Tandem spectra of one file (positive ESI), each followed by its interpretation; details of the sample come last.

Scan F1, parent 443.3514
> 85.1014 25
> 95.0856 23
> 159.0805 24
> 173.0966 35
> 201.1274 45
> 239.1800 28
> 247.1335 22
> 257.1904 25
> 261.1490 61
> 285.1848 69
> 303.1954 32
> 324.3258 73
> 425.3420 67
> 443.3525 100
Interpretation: Composition C29H47O3+; not identified further. RT 5.5 min.
Fragment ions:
- 85.1014 = C6H13+
- 95.0856 = C7H11+
- 159.0805 = C11H11O+
- 173.0966 = C12H13O+
- 201.1274 = C14H17O+
- 239.1800 = C18H23+
- 247.1335 = C15H19O3+
- 257.1904 = C18H25O+
- 261.1490 = C16H21O3+
- 285.1848 = C19H25O2+
- 303.1954 = C19H27O3+
- 425.3420 = C29H45O2+ (loss of H2O)
- 443.3525 = precursor

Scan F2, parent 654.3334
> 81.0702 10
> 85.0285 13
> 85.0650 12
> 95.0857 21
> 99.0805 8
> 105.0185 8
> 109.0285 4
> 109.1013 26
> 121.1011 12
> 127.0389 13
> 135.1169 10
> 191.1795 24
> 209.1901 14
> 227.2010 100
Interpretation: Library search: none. Candidate ion formulas, none certain: C29H52NO15+, score 0.78. Under C29H52NO15+: assigned ions: 227.2010 C14H27O2+, 209.1901 C14H25O+, 191.1795 C14H23+, 135.1169 C10H15+, 127.0389 C6H7O3+, 121.1011 C9H13+, 109.1013 C8H13+, 105.0185 C3H5O4+, 99.0805 C6H11O+, 95.0857 C7H11+, 85.0650 C5H9O+, 85.0285 C4H5O2+, 81.0702 C6H9+. RT 3.2 min.

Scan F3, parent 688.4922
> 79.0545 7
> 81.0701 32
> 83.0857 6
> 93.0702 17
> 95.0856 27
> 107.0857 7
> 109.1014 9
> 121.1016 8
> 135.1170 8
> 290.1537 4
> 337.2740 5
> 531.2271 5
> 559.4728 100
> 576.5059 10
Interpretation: [M+NH4]+ of C37H67O8P; a weak lead is CCC=CCC=CCC=CCCCCCCCCCC(=O)OC(COC(=O)CCCCCCCCCCCC)COP(=O)(O)OC or something close to it. RT 6.4 min.
Possible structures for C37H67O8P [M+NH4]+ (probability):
- CCC=CCC=CCC=CCCCCCCCC(=O)OC(COC(=O)CCCCCCCCCCCCCC)COP(=O)(O)OC: 0.30
- CCC=CCC=CCC=CCCCCCCCCCC(=O)OC(COC(=O)CCCCCCCCCCCC)COP(=O)(O)OC: 0.05
- CCC=CCC=CCC=CCCCCCCCC(=O)OCC(COP(=O)(O)OC)OC(=O)CCCCCCCCCCCCCC (in silico): 0.04
- something else: 0.61
Fragment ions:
- 79.0545 = C6H7+
- 81.0701 = C6H9+
- 83.0857 = C6H11+
- 93.0702 = C7H9+
- 95.0856 = C7H11+
- 107.0857 = C8H11+
- 109.1014 = C8H13+
- 121.1016 = C9H13+
- 135.1170 = C10H15+
- 337.2740 = C21H37O3+
- 559.4728 = C36H63O4+

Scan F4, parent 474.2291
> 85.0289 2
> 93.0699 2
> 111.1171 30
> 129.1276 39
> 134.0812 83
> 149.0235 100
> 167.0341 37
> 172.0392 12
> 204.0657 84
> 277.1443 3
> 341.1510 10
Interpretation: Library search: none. Candidate ion formulas, none certain: C29H32NO5+, score 0.23. Fragments with one fitting formula: 134.0812 C5H12NO3+, 129.1276 C8H17O+, 111.1171 C8H15+. RT 3.3 min.

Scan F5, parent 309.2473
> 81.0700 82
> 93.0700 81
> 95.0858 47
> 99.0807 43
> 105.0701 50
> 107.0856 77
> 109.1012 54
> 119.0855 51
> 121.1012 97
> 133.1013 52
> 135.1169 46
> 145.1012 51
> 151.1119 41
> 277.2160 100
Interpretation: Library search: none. No confident formula. Fragments with one fitting formula: 109.1012 C8H13+, 107.0856 C8H11+, 105.0701 C8H9+, 99.0807 C6H11O+, 95.0858 C7H11+, 93.0700 C7H9+, 81.0700 C6H9+. RT 5.2 min.

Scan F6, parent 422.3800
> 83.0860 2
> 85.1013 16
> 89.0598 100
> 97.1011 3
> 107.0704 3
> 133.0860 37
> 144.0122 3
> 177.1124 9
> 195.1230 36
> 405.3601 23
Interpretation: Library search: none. No confident formula. Fragments with one fitting formula: 133.0860 C6H13O3+, 89.0598 C4H9O2+, 85.1013 C6H13+. RT 5.8 min.

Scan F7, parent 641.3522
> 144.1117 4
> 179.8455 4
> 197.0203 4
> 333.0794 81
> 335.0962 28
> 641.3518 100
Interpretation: Best ion formula, uncertain: C31H54NaO12+. RT 3.6 min.
Fragment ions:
- 333.0794 = C11H18NaO10+
- 335.0962 = C11H20NaO10+
- 641.3518 = precursor

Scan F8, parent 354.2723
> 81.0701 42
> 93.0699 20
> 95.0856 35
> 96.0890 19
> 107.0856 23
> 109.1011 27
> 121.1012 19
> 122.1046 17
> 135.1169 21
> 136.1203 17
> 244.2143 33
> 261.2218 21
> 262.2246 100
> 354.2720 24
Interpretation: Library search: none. No confident formula. Fragments with one fitting formula: 135.1169 C10H15+, 121.1012 C9H13+, 109.1011 C8H13+, 107.0856 C8H11+, 95.0856 C7H11+, 93.0699 C7H9+, 81.0701 C6H9+. RT 5.0 min.

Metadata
Sample origin: Cucumis melo
MS platform: q-exactive
Study design: Melon seeds were treated with Bacillus subtilis 3610 or left untreated, and the metabolome of the resulting adult plants was sampled by part (leaf, stem, root) for 3D molecular cartography. The design compares bacterized and control plants within each plant part.
Material: stem
Time: 45 days plant
Treatment: untreated seeds (control)
Study: Bacterized plants 2 - control and 3610
